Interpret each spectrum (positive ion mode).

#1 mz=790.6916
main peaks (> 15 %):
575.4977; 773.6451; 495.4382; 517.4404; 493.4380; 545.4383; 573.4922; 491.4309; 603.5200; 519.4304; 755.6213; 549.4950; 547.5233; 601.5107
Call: Best ion formula, uncertain: C49H92NO6+. It comes off at 26.2 min.

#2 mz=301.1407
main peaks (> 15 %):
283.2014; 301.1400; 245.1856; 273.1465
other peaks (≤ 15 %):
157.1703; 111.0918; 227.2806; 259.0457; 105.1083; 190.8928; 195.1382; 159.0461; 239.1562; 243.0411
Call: Best ion formula, uncertain: C16H22NaO4+. A better scan would help confirm this. Some main peaks are unassigned, so the spectrum may be mixed. It comes off at 26.2 min.

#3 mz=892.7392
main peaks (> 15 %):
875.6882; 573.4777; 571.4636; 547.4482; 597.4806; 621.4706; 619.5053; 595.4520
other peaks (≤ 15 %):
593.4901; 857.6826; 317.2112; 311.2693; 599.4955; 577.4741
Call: Best ion formula, uncertain: C57H98NO6+. It comes off at 26.2 min.

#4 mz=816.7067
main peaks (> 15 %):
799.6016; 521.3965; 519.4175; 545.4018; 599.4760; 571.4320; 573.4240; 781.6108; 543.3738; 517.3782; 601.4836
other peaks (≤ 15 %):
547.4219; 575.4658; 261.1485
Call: Best ion formula, uncertain: C51H94NO6+. Some main peaks are unassigned, so the spectrum may be mixed. It comes off at 26.3 min.

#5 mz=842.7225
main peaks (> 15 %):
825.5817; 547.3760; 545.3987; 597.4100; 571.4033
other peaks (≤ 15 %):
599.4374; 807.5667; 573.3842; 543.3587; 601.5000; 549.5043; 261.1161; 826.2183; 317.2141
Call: The ion is C53H96NO6+. A better scan would help confirm this. Some main peaks are unassigned, so the spectrum may be mixed. It comes off at 26.3 min.

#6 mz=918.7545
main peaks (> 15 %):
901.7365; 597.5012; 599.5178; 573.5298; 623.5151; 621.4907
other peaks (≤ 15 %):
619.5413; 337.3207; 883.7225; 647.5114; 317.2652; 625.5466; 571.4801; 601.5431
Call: Best ion formula, uncertain: C59H100NO6+. It comes off at 26.3 min.

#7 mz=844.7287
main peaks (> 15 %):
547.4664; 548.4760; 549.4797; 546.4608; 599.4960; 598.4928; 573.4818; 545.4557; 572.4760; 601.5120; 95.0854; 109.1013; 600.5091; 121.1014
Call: The ion is C53H96NO6+. What was isolated is the M+2 isotope of that ion. It comes off at 26.3 min.

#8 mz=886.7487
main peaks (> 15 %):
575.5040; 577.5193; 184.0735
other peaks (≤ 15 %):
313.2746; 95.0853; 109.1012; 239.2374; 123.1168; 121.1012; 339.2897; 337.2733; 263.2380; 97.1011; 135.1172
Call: Likely formula C55H96O7 ([M+NH4]+, ion C55H100NO7+). Confidence 0.88. It comes off at 26.4 min.
Fragment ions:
- 95.0853 C7H11+
- 109.1012 C8H13+
- 121.1012 C9H13+
- 123.1168 C9H15+
- 184.0735 C9H12O4+•
- 239.2374 C16H31O+
- 263.2380 C18H31O+
- 313.2746 C19H37O3+
- 337.2733 C21H37O3+
- 339.2897 C21H39O3+
- 575.5040 C37H67O4+
- 577.5193 C37H69O4+

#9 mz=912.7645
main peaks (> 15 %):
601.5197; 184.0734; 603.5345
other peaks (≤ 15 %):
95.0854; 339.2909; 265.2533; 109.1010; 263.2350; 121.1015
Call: Best ion formula, uncertain: C57H102NO7+. It comes off at 26.4 min.
Fragment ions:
- 95.0854 C7H11+
- 109.1010 C8H13+
- 121.1015 C9H13+
- 184.0734 C9H12O4+•
- 265.2533 C18H33O+
- 339.2909 C21H39O3+
- 601.5197 C39H69O4+
- 603.5345 C39H71O4+

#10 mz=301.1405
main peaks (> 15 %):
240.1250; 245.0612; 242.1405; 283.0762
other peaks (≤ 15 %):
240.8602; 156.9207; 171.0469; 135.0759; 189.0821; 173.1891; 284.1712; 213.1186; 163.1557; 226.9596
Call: Best ion formula, uncertain: C16H22NaO4+. A better scan would help confirm this. Some main peaks are unassigned, so the spectrum may be mixed. It comes off at 26.4 min.

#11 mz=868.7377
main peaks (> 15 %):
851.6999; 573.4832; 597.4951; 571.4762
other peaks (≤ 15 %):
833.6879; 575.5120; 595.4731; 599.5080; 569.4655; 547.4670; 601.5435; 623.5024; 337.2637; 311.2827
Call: The ion is C55H98NO6+. It comes off at 26.4 min.

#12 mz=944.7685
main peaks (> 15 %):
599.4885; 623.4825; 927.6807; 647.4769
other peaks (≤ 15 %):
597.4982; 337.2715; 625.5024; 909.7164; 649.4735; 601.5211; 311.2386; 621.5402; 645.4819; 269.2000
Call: The ion is C61H102NO6+. Some main peaks are unassigned, so the spectrum may be mixed. It comes off at 26.4 min.

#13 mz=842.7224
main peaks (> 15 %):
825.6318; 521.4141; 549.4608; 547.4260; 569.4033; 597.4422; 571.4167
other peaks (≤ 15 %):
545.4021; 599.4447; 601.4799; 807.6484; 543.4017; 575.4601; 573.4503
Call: Best ion formula, uncertain: C53H96NO6+. Some main peaks are unassigned, so the spectrum may be mixed. It comes off at 26.5 min.

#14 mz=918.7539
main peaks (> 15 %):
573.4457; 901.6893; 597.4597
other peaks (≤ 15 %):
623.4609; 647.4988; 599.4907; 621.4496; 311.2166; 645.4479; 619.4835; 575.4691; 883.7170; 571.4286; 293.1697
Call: Best ion formula, uncertain: C59H100NO6+. It comes off at 26.5 min.

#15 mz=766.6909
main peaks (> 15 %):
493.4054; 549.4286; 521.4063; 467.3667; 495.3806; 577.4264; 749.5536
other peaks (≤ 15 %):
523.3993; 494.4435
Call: Best ion formula, uncertain: C47H92NO6+. Some main peaks are unassigned, so the spectrum may be mixed. It comes off at 26.5 min.

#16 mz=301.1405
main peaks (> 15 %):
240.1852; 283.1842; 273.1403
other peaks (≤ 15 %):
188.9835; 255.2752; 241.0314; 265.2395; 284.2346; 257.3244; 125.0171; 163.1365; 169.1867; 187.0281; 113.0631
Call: Best ion formula, uncertain: C16H22NaO4+. A better scan would help confirm this. Some main peaks are unassigned, so the spectrum may be mixed. It comes off at 26.6 min.

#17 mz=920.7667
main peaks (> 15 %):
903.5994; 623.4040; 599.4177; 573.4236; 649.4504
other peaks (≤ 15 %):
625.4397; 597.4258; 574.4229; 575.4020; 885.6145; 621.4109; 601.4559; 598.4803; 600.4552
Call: The ion is C59H102NO6+. A better scan would help confirm this. Some main peaks are unassigned, so the spectrum may be mixed. It comes off at 26.6 min.

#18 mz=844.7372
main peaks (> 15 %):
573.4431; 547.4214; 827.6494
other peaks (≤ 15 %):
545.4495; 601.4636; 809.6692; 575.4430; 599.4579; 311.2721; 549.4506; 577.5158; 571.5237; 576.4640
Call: The ion is C53H98NO6+. A better scan would help confirm this. It comes off at 26.6 min.

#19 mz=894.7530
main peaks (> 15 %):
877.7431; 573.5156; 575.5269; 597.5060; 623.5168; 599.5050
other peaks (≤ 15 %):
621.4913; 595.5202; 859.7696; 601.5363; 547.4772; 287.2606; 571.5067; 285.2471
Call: The ion is C57H100NO6+. It comes off at 26.7 min.

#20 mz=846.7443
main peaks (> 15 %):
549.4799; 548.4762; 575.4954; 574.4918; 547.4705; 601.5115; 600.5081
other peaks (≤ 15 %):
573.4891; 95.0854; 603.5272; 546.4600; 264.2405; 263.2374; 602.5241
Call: The ion is C53H98NO6+. What was isolated is the M+2 isotope of that ion. It comes off at 26.7 min.

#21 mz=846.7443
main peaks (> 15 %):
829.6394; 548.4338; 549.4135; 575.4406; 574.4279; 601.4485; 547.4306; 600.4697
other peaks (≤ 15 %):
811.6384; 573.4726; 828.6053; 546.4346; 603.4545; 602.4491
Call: The ion is C53H98NO6+. What was isolated is the M+2 isotope of that ion. It comes off at 26.7 min.

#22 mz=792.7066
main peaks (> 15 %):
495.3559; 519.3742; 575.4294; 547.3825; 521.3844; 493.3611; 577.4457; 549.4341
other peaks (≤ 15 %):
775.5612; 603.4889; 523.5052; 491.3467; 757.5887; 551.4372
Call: Best ion formula, uncertain: C49H94NO6+. Some main peaks are unassigned, so the spectrum may be mixed. It comes off at 26.7 min.

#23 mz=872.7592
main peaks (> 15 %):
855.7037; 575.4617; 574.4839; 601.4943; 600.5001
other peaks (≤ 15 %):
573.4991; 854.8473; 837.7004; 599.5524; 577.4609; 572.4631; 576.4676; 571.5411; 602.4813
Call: The ion is C55H100NO6+. What was isolated is the M+2 isotope of that ion. It comes off at 26.7 min.

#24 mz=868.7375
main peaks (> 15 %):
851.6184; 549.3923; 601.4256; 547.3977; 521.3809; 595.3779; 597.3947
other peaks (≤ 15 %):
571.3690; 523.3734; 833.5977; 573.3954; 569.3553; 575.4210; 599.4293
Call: Best ion formula, uncertain: C55H98NO6+. Some main peaks are unassigned, so the spectrum may be mixed. It comes off at 26.7 min.

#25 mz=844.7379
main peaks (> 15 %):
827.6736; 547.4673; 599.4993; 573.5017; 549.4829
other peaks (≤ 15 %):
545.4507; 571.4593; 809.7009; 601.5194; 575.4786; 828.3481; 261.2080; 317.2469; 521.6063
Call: The ion is C53H98NO6+. It comes off at 26.8 min.

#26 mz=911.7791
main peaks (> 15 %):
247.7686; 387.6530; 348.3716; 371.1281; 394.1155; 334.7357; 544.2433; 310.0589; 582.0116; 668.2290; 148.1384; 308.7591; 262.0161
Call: Best ion formula, uncertain: C57H103N2O6+. Another ion of the same compound would help confirm this. It comes off at 26.8 min.

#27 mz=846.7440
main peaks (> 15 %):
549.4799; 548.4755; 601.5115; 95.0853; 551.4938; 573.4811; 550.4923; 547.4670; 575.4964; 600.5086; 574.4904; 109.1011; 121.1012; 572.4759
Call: The ion is C53H98NO6+. What was isolated is the M+2 isotope of that ion. It comes off at 26.8 min.

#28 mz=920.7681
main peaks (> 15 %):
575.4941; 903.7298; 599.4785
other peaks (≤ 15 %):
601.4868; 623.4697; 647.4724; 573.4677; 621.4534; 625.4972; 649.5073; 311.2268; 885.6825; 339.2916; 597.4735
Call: Best ion formula, uncertain: C59H102NO6+. It comes off at 26.8 min.

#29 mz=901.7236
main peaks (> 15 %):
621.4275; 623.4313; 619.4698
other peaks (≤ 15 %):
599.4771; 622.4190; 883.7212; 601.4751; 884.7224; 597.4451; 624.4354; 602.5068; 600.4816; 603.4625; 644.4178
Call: Best ion formula, uncertain: C57H98NaO6+. A better scan would help confirm this. It comes off at 26.9 min.

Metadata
Mass spectrometer: LTQ Velos ETD
This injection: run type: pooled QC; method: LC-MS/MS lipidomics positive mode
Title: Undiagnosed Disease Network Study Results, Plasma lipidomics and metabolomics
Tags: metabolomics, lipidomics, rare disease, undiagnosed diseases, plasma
